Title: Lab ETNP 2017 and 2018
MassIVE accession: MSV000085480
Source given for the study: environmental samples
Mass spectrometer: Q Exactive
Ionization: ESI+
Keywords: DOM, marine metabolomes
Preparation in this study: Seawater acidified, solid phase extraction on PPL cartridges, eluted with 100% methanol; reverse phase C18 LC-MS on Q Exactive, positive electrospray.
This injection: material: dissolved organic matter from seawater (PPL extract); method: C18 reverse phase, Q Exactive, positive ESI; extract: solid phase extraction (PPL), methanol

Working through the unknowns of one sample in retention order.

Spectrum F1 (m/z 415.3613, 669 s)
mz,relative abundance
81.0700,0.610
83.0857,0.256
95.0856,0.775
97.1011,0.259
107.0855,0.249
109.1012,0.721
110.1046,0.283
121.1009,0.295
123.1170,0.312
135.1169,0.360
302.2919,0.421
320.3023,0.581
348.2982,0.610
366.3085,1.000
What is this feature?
C24H48NO4+; most likely C24H44O4 as [M+NH4]+. No structure assigned. What was isolated is the M+1 isotope of that ion.

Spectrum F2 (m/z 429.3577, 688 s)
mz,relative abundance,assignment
81.0701,0.225,C6H9+
83.0857,0.222,C6H11+
95.0857,0.296,C7H11+
97.1014,0.212,C7H13+
109.1012,0.157,C8H13+
111.1168,0.168,C8H15+
121.1013,0.181,C9H13+
135.1169,0.275,C10H15+
321.3150,0.188,C22H41O+ (loss of C3H8O4)
338.3417,1.000,
347.2964,0.193,C23H39O2+ (loss of C2H10O3)
348.2992,0.297,
362.3133,0.360,
380.3242,0.335,
Identity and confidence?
Best ion formula, uncertain: C25H49O5+.

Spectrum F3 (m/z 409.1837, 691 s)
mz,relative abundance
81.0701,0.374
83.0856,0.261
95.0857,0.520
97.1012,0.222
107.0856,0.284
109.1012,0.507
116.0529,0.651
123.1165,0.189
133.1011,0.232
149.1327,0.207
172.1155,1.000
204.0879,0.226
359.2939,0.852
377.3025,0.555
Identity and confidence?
By mass alone: 149.1327 C11H17+, 133.1011 C10H13+, 123.1165 C9H15+, 109.1012 C8H13+, 107.0856 C8H11+, 97.1012 C7H13+, 95.0857 C7H11+, 83.0856 C6H11+, 81.0701 C6H9+.

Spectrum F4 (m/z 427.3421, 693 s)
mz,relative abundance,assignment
81.0699,0.457,C6H9+
83.0858,0.217,C6H11+
95.0854,0.681,C7H11+
97.1011,0.206,C7H13+
109.1012,0.379,C8H13+
119.0857,0.110,C9H11+
121.1016,0.242,C9H13+
123.1173,0.297,C9H15+
133.1012,0.109,C10H13+
135.1171,0.305,C10H15+
335.2910,0.133,
345.2784,0.354,C23H37O2+ (loss of C2H10O3)
363.2846,1.000,
377.3376,0.224,
Which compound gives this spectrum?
C25H47O5+; most likely C25H46O5 as [M+H]+. No structure assigned.

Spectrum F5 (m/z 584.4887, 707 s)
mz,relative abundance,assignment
81.0701,0.094,C6H9+
83.0857,0.040,C6H11+
90.0550,1.000,C3H8NO2+
95.0855,0.092,C7H11+
97.1013,0.049,C7H13+
109.1012,0.042,C8H13+
121.1012,0.133,C9H13+
123.1165,0.039,
135.1168,0.090,C10H15+
237.2212,0.037,
266.2481,0.041,C17H32NO+
312.2526,0.103,C18H34NO3+
326.2690,0.406,C19H36NO3+
344.2803,0.043,C19H38NO4+
What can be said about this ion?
Best ion formula, uncertain: C34H66NO6+.

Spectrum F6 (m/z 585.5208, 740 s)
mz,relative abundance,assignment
81.0701,0.037,
90.0550,1.000,C3H8NO2+
95.0856,0.038,
97.1010,0.058,C7H13+
109.1011,0.086,C8H13+
121.1012,0.057,C9H13+
135.1167,0.065,C10H15+
209.1897,0.068,C14H25O+
223.2061,0.037,
298.2377,0.339,C17H32NO3+
312.2525,0.351,C18H34NO3+
316.2480,0.205,C17H34NO4+
326.2690,0.085,C19H36NO3+
330.2644,0.175,C18H36NO4+
What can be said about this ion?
[M+NH4]+ of C34H65NO5; a weak lead is CCCCCCCCCCCCCC(CC(=O)NCC(=O)O)OC(=O)CCCCCCCCCCCCC(C)C or something close to it.

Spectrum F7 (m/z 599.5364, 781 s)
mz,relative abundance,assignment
81.0701,0.034,
83.0856,0.041,C6H11+
90.0550,1.000,C3H8NO2+
95.0854,0.025,
109.1017,0.032,
121.1012,0.021,
135.1169,0.027,
149.1326,0.034,
223.2052,0.034,
252.2331,0.026,
280.2270,0.072,C17H30NO2+
312.2528,0.708,C18H34NO3+
330.2281,0.037,
330.2639,0.308,C18H36NO4+
Identity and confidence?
[M+NH4]+ of C35H67NO5; a weak lead is 2-(8-octadecanoyloxypentadecanoylamino)acetic acid, CCCCCCCCCCCCCCCCCC(=O)OC(CCCCCCC)CCCCCCC(=O)NCC(=O)O or something close to it.
